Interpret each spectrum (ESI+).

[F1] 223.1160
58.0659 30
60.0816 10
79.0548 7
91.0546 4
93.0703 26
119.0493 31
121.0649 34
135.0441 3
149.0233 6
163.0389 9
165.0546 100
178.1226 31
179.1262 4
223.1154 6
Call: Composition C12H16NO3+; not identified further. The selected precursor is its M+1 isotope peak. Retention 243 s.

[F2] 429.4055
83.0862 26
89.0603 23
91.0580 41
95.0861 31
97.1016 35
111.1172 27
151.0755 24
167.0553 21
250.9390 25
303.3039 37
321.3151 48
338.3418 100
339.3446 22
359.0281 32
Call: Best ion formula, uncertain: C25H53N2O3+. A better scan would help confirm this. Retention 243 s.
Peak formulas, by exact mass: 338.3418 C22H44NO+ (loss of C3H9NO2); 321.3151 C22H41O+ (loss of C3H12N2O2); 151.0755 C9H11O2+; 111.1172 C8H15+; 97.1016 C7H13+; 95.0861 C7H11+; 83.0862 C6H11+

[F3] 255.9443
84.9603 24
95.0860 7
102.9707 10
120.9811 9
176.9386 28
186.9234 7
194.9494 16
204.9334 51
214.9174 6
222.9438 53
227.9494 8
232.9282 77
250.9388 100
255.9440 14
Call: Likely inorganic or metal-containing ion. Retention 243 s.

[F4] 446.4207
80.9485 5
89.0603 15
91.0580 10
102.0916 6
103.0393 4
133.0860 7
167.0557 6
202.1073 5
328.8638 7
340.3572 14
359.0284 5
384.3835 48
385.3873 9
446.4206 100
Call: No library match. No confident formula. By mass alone: 103.0393 C4H7O3+, 102.0916 C5H12NO+, 89.0603 C4H9O2+. Retention 244 s.

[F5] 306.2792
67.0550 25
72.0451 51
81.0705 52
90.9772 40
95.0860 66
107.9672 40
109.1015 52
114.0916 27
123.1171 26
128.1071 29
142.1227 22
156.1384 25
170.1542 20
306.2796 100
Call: A weak lead: FA 18:3 amide of dimethylamine, C20H35NO, [M+H]+. Retention 245 s.
Peak formulas, by exact mass: 306.2796 C20H36NO+ precursor; 170.1542 C10H20NO+ (loss of C10H16); 156.1384 C9H18NO+ (loss of C11H18); 142.1227 C8H16NO+ (loss of C12H20); 128.1071 C7H14NO+ (loss of C13H22); 114.0916 C6H12NO+ (loss of C14H24); 109.1015 C8H13+ (loss of C12H23NO); 95.0860 C7H11+; 81.0705 C6H9+; 72.0451 C3H6NO+; 67.0550 C5H7+

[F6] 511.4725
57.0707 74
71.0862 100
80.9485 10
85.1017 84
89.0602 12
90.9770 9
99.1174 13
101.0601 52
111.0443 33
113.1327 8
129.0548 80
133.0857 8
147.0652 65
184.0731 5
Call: Composition C32H63O4+; not identified further. A better scan would help confirm this. Retention 245 s.
Peak formulas, by exact mass: 147.0652 C6H11O4+; 129.0548 C6H9O3+; 113.1327 C8H17+; 111.0443 C6H7O2+; 101.0601 C5H9O2+; 99.1174 C7H15+; 85.1017 C6H13+; 71.0862 C5H11+; 57.0707 C4H9+

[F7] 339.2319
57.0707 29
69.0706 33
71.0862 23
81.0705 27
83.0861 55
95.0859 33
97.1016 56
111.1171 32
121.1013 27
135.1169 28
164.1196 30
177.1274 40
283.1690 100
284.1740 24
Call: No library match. No confident formula. By mass alone: 135.1169 C10H15+, 121.1013 C9H13+, 111.1171 C8H15+, 97.1016 C7H13+, 95.0859 C7H11+, 83.0861 C6H11+, 81.0705 C6H9+, 71.0862 C5H11+, 69.0706 C5H9+, 57.0707 C4H9+. Retention 245 s.

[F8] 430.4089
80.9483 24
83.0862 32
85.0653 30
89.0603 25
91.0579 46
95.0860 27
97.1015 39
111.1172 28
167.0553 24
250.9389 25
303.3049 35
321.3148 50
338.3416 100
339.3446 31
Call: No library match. No confident formula. By mass alone: 111.1172 C8H15+, 97.1015 C7H13+, 95.0860 C7H11+, 89.0603 C4H9O2+, 85.0653 C5H9O+, 83.0862 C6H11+. Retention 245 s.

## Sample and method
Species: Mus musculus
Mass spectrometer: Q Exactive Plus
Sample metadata: strain: Neuro-2a; dose: 0; treatment: untreated control; material: cells
Dataset: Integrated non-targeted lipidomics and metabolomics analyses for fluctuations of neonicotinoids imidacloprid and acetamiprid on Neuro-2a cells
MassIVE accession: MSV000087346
